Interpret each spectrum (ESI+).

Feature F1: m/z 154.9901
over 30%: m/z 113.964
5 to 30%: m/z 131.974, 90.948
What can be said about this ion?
Likely inorganic or metal-containing ion. Retention 5.0 min.

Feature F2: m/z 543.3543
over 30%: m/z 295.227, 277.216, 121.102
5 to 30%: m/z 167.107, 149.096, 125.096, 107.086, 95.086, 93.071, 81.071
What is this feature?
Small ions: 149.096 C10H13O+, 125.096 C8H13O+, 107.086 C8H11+, 95.086 C7H11+, 93.071 C7H9+. Candidate ion formulas, none certain: C30H47N4O5+ (score 0.08, explains 90%). Retention 5.0 min.

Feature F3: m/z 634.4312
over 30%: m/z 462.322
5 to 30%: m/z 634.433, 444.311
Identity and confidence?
Candidate ion formulas, none certain: C36H60NO8+ (score 0.80, explains 94%). Under C36H60NO8+: fragments: 462.322 C27H44NO5+, 444.311 C27H42NO4+. Retention 5.0 min.

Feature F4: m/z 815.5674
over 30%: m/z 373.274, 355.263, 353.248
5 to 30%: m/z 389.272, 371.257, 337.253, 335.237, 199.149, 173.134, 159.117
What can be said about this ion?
Small ions: 159.117 C12H15+. Retention 5.1 min.

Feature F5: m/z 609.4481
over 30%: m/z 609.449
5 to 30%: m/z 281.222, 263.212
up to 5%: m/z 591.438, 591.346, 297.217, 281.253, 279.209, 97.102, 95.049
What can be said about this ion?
Mass differences fit H2O to 591.438. Small ions: 97.102 C7H13+. Retention 5.1 min.

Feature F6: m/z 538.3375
over 30%: m/z 538.341 [precursor], 520.327 [C29H46NO7+ (H2O lost)]
5 to 30%: m/z 502.320, 364.211, 351.216, 293.211, 210.111, 151.112 [C10H15O+], 95.086 [C7H11+], 81.071 [C6H9+]
Annotation?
Ion formula probably C29H48NO8+. This scan alone may not settle the call. Retention 5.2 min.
Structure candidates for C29H47NO8 [M+H]+, most likely first: Sabadine, CC(=O)OC1CCC2(C)C(CCC3C2CC2(O)C4CN5CC(C)CCC5C(C)(O)C4(O)C(O)CC32O)C1O, p=11%; something else, p=89%

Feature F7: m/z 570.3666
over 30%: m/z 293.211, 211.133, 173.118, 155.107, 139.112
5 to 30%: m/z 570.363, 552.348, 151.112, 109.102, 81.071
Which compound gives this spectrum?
Small ions: 173.118 C9H17O3+, 155.107 C9H15O2+, 151.112 C10H15O+, 139.112 C9H15O+, 109.102 C8H13+, 81.071 C6H9+. Retention 5.2 min.

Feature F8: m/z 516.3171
over 30%: m/z 382.222 [C20H32NO6+], 328.212 [C17H30NO5+], 310.202 [C17H28NO4+], 293.211 [C18H29O3+], 211.133 [C12H19O3+], 173.117 [C9H17O3+], 172.134 [C9H18NO2+], 170.118 [C9H16NO2+], 155.107 [C9H15O2+], 139.112 [C9H15O+]
What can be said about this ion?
Ion formula probably C26H46NO9+. Retention 5.2 min.
Structure candidates for C26H42O9 [M+NH4]+, most likely first: Pseudomonic acid D, CC(=CC(=O)OCCCCC=CCCC(=O)O)CC1OCC(CC2OC2C(C)C(C)O)C(O)C1O, p=17%; something else, p=83%

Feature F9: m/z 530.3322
over 30%: m/z 342.228 [C18H32NO5+], 324.217 [C18H30NO4+]
5 to 30%: m/z 358.223 [C18H32NO6+], 340.212 [C18H30NO5+], 282.207 [C16H28NO3+], 226.144 [C12H20NO3+], 184.133 [C10H18NO2+], 169.086 [C9H13O3+], 116.107 [C6H14NO+], 95.086 [C7H11+]
What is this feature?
Ion formula probably C27H48NO9+. Retention 5.3 min.

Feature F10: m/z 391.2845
over 30%: m/z 373.274 [C24H37O3+ (H2O lost)], 355.263 [C24H35O2+ (2 H2O lost)], 327.268 [C23H35O+ (CH2O2 + H2O lost)]
5 to 30%: m/z 337.253 [C24H33O+ (3 H2O lost)], 309.258 [C23H33+ (CH6O4 lost)], 215.179 [C16H23+], 161.133 [C12H17+], 159.117 [C12H15+], 149.024 [C8H5O3+], 147.117
Identity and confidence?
[M+H]+ of C24H38O4; a weak lead is 12-Ketolithocholic acid, CC(CCC(=O)O)C1CCC2C3CCC4CC(O)CCC4(C)C3CC(=O)C12C or something close to it. Likely class: Steroids and steroid derivatives. Retention 5.3 min.

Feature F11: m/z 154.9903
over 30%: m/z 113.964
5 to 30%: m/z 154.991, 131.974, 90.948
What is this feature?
Likely inorganic or metal-containing ion. Retention 5.3 min.

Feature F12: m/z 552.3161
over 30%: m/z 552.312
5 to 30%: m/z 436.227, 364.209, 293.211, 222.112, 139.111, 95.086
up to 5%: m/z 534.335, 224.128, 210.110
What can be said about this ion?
Small ions: 95.086 C7H11+. Retention 5.4 min.

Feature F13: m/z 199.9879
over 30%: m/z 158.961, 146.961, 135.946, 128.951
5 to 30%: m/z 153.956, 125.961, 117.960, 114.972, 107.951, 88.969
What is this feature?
Likely inorganic or metal-containing ion. Retention 5.4 min.

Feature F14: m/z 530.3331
over 30%: m/z 342.228 [C18H32NO5+], 324.217 [C18H30NO4+], 282.206 [C16H28NO3+], 172.134 [C9H18NO2+], 170.118 [C9H16NO2+]
5 to 30%: m/z 414.248, 396.238 [C21H34NO6+], 154.123 [C9H16NO+], 112.113 [C7H14N+], 95.086 [C7H11+]
What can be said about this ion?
Ion formula probably C27H48NO9+. Retention 5.4 min.

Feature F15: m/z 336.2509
over 30%: m/z 336.251 [precursor]
5 to 30%: m/z 208.131 [C10H19NNaO2+], 194.115 [C9H17NNaO2+]
Best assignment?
Ion C18H35NNaO3+, likely [M+Na]+ of C18H35NO3; structure open. Likely class: Carboxylic acids and derivatives. Retention 5.4 min.
Structure candidates for C18H35NO3 [M+Na]+, most likely first: N-palmitoylglycine, CCCCCCCCCCCCCCCC(=O)NCC(=O)O, p=23%; 9-(nonanoylamino)nonanoic Acid, CCCCCCCCC(=O)NCCCCCCCCC(=O)O, p=4%; something else, p=73%

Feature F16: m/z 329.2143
over 30%: m/z 329.215 [precursor], 311.204 [C18H31O2S+ (H2O lost)], 293.193, 135.117
5 to 30%: m/z 227.110 [C12H19O2S+], 107.086 [C8H11+], 95.086 [C7H11+], 93.070 [C7H9+], 87.027 [C4H7S+], 81.070 [C6H9+]
Which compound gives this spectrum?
Ion formula probably C18H33O3S+. Retention 5.5 min.

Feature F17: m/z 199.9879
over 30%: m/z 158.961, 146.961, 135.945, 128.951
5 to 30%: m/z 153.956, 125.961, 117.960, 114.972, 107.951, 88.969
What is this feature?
Likely inorganic or metal-containing ion. Retention 5.5 min.

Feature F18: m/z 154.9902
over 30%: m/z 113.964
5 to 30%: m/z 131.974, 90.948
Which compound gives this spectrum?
Reads as iron adduct ion (FeC4H7N2O+). Retention 5.6 min.

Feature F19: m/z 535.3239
over 30%: m/z 535.325 [precursor]
5 to 30%: m/z 517.321, 499.306, 355.263, 297.167 [C14H26NaO5+], 279.158 [C14H24NaO4+], 261.147 [C14H22NaO3+], 99.081 [C6H11O+], 95.087 [C7H11+], 81.071 [C6H9+]
What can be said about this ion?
Ion formula probably C28H48NaO8+. Retention 5.6 min.

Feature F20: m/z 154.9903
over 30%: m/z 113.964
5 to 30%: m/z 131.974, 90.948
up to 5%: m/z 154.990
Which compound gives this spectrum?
Likely inorganic or metal-containing ion. Retention 5.7 min.

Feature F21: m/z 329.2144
over 30%: m/z 311.204 [C18H31O2S+ (H2O lost)], 293.192, 135.117
5 to 30%: m/z 329.214 [precursor], 141.073 [C8H13S+], 107.086 [C8H11+], 95.086 [C7H11+], 93.070 [C7H9+], 87.027 [C4H7S+], 81.070 [C6H9+]
Annotation?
Ion formula probably C18H33O3S+. Retention 5.7 min.

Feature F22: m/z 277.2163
over 30%: m/z 277.216 [precursor], 225.133, 135.117, 93.070 [C7H9+]
5 to 30%: m/z 234.138, 121.102, 107.086 [C8H11+], 95.086 [C7H11+], 81.071 [C6H9+], 79.055 [C6H7+]
Identity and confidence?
Composition C18H29O2+; not identified further. Retention 5.7 min.

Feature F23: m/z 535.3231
over 30%: m/z 535.324 [precursor]
5 to 30%: m/z 517.314 [C28H46NaO7+ (H2O lost)], 433.188, 430.212, 412.201, 297.168 [C14H26NaO5+], 279.157 [C14H24NaO4+], 261.148 [C14H22NaO3+], 95.086 [C7H11+], 81.071 [C6H9+]
Which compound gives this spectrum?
Ion formula probably C28H48NaO8+. Retention 5.7 min.

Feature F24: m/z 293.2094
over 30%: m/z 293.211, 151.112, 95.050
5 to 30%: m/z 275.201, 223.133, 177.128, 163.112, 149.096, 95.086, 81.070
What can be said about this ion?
Small ions: 151.112 C10H15O+, 149.096 C10H13O+, 95.086 C7H11+, 81.070 C6H9+. Retention 5.7 min.

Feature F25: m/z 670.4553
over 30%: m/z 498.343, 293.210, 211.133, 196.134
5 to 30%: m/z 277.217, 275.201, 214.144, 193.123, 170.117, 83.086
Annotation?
Small ions: 83.086 C6H11+. Retention 5.8 min.

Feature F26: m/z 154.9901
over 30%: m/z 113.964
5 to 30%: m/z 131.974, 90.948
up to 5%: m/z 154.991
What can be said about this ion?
Likely inorganic or metal-containing ion. Retention 5.9 min.

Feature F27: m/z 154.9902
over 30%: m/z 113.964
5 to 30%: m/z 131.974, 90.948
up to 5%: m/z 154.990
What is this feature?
Reads as iron adduct ion (FeC4H7N2O+). Retention 6.1 min.

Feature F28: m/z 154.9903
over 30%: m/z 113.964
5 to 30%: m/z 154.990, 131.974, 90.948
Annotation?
Reads as iron adduct ion (FeC4H7N2O+). Retention 6.3 min.

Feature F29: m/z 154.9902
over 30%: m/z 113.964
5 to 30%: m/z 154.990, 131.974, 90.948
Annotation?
Likely inorganic or metal-containing ion. Retention 6.4 min.

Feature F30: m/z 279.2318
over 30%: m/z 279.232 [precursor], 149.023, 95.086 [C7H11+], 81.071 [C6H9+]
5 to 30%: m/z 261.222 [C18H29O+ (H2O lost)], 169.123 [C10H17O2+], 147.117, 135.117, 121.101, 109.102 [C8H13+]
What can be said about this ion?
Composition C18H31O2+; not identified further. Likely class: Fatty Acyls. Retention 6.6 min.

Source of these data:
Source: Mus musculus
Acquired on: Q Exactive
Study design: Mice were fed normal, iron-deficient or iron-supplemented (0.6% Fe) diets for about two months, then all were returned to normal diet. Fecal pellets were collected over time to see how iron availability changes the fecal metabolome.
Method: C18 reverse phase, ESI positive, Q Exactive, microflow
Time: day 61
Health: healthy
Material: feces
Treatment: iron-supplemented diet (0.6% Fe)
Extract: methanol-water (4:1)
Study: 09182020 Mouse diet study microflow
Tags: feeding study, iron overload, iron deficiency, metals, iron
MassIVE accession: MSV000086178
